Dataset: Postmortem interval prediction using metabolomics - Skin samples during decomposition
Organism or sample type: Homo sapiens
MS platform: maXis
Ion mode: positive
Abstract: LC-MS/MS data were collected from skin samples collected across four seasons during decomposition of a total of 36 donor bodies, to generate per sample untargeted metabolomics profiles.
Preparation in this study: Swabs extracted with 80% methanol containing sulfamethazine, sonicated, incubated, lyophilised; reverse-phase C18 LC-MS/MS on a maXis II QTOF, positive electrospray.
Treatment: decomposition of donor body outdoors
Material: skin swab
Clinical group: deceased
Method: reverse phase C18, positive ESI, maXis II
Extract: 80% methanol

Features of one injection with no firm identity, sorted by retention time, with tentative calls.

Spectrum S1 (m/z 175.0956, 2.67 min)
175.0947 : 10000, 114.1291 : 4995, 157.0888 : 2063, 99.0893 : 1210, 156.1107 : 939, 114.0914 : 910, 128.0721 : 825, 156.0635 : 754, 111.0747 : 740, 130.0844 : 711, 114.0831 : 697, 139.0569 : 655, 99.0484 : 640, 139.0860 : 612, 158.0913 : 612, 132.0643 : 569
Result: Ion formula C8H15O4+; adduct and structure open. This scan alone may not settle the call.

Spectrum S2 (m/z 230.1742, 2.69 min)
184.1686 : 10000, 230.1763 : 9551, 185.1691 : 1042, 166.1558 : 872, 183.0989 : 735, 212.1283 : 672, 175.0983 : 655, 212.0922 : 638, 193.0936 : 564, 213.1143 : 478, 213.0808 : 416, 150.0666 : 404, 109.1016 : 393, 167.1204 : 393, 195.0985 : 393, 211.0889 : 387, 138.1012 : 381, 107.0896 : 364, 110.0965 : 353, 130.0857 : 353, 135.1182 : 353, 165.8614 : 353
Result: Losses from the precursor: CH2O2 to 184.1686. C12H24NO3+; most likely C12H23NO3 as [M+H]+. No structure assigned. Class: Carboxylic acids and derivatives. Confidence 0.84.

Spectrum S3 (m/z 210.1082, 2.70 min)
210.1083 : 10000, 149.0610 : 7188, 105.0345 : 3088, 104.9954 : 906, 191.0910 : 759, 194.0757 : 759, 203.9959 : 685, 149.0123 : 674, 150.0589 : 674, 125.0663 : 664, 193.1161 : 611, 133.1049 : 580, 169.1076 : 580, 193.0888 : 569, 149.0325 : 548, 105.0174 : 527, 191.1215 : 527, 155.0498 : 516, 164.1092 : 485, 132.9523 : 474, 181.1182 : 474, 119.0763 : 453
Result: Tentative composition C9H17NNaO3+. This ion alone may not settle the call.

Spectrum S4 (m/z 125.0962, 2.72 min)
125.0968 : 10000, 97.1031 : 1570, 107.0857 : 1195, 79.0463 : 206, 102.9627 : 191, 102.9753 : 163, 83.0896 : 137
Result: Losses from the precursor: H2O to 107.0857. Ion formula C8H13O+; adduct and structure open. This scan alone may not settle the call.

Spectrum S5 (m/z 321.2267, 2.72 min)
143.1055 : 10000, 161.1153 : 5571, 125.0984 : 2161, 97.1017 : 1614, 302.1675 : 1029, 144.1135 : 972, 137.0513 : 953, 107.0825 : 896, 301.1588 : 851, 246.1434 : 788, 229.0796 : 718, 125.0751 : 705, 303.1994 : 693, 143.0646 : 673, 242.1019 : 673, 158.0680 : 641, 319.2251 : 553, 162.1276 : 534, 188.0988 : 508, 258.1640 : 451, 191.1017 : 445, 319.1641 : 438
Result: Ion formula C16H33O6+; adduct and structure open. This scan alone may not settle the call. Confidence 0.95.

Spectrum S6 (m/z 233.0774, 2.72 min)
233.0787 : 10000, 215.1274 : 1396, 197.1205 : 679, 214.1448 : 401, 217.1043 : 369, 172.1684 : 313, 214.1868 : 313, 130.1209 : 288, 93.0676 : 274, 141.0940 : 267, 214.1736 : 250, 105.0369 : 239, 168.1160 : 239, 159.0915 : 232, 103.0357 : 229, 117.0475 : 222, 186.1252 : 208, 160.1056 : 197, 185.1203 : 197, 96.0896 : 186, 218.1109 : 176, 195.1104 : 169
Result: Tentative composition C11H14NaO4+. This ion alone may not settle the call.

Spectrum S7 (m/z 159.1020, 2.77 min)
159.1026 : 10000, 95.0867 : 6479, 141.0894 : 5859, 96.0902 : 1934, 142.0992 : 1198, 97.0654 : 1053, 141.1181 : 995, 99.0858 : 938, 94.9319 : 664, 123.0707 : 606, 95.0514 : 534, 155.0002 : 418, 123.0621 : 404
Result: Losses from the precursor: CH2O2 + H2O to 95.0867. Fragment formulas: 141.0894 C8H13O2+, 97.0654 C6H9O+, 95.0867 C7H11+. C8H15O3+; most likely C8H14O3 as [M+H]+. No structure assigned. Confidence 0.75.

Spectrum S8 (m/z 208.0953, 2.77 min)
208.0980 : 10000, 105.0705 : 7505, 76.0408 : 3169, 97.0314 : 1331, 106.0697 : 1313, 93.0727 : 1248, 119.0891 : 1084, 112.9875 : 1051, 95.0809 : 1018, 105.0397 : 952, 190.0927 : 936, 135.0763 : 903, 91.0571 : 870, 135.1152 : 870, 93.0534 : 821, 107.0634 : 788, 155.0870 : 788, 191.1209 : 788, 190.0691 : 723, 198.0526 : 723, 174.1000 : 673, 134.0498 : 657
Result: Assigned ions: 105.0705 C8H9+, 93.0534 C3H9O3+, 76.0408 C2H6NO2+. C11H14NO3+; most likely C11H13NO3 as [M+H]+. No structure assigned.

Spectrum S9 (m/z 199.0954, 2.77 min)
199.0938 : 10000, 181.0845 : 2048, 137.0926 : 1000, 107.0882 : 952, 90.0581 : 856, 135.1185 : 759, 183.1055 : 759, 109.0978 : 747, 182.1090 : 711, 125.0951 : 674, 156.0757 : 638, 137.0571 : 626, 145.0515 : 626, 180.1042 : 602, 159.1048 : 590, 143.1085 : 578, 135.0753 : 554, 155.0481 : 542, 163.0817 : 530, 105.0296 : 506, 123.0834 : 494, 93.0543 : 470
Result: Losses from the precursor: H2O to 181.0845, C2H2O3 to 125.0951. Low-mass fragments fit 143.1085 C8H15O2+, 93.0543 C3H9O3+. No formula scored well. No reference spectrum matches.

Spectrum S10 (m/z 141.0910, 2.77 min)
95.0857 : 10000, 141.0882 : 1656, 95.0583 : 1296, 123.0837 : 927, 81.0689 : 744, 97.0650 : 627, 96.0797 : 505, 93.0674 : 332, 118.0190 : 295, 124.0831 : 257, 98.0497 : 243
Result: Losses from the precursor: CH2O2 to 95.0857. Ion formula C8H13O2+; adduct and structure open. This scan alone may not settle the call. Confidence 0.94.

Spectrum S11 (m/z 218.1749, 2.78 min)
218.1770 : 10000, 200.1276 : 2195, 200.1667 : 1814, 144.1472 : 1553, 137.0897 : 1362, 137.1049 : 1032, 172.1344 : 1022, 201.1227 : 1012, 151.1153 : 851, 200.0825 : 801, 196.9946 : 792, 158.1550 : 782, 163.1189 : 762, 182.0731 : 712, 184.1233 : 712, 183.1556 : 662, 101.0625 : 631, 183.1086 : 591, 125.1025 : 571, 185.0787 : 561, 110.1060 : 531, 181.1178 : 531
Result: Losses from the precursor: H2O to 200.1667, C2H6O to 172.1344, C2H4O2 to 158.1550. Fragments: 200.1667 C11H22NO2+, 172.1344 C9H18NO2+, 158.1550 C9H20NO+. Tentative composition C11H24NO3+.

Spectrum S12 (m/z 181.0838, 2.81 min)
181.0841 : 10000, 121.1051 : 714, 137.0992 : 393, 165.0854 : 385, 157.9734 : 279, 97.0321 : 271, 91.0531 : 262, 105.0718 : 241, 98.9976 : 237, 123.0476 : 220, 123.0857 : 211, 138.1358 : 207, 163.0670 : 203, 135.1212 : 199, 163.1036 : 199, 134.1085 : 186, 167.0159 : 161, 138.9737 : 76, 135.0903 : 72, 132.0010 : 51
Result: Tentative composition C10H13O3+. This scan alone may not settle the call.

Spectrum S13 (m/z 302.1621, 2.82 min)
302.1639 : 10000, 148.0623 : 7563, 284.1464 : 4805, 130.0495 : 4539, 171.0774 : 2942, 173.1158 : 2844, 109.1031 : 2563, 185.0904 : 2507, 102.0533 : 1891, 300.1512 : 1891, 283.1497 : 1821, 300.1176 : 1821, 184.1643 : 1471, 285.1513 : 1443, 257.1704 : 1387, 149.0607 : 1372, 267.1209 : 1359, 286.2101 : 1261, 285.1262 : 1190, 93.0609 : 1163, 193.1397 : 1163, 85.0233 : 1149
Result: Low-mass fragments fit 102.0533 C4H8NO2+. No formula scored well. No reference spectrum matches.

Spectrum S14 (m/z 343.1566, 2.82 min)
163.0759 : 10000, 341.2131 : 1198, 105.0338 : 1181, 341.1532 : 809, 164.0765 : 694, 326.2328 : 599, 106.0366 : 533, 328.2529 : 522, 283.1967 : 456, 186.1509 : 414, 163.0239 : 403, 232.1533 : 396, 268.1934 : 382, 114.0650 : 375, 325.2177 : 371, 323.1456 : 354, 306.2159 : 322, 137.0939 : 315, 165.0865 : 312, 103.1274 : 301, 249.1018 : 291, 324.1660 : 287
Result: [M+H]+ of C20H22O5, probably Di(propylene glycol) dibenzoate, CC(COCC(C)OC(=O)c1ccccc1)OC(=O)c1ccccc1. This scan alone may not settle the call. Confidence 0.77.
Candidates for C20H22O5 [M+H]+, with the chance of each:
Di(propylene glycol) dibenzoate, CC(COCC(C)OC(=O)c1ccccc1)OC(=O)c1ccccc1, p=0.77
2-(2-benzoyloxypropoxy)propyl benzoate, CC(COC(=O)c1ccccc1)OCC(C)OC(=O)c1ccccc1, p=0.04
other, p=0.19

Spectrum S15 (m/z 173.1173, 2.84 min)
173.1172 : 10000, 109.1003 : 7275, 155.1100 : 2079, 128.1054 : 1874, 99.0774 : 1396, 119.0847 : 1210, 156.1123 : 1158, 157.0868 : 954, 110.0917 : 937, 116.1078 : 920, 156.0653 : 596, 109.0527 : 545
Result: C9H17O3+; most likely C9H16O3 as [M+H]+. No structure assigned. This scan alone may not settle the call. Confidence 0.80.
Candidates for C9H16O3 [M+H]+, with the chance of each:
FA 9:1+1O, O=CCCCCCCCC(=O)O, p=0.07
Hexacyclonate, O=C(O)CC1(CO)CCCCC1, p=0.03
3-[(1R)-1-hydroxyethyl]-3-propyloxolan-2-one, CCCC1(C(C)O)CCOC1=O, p=0.03
other, p=0.87
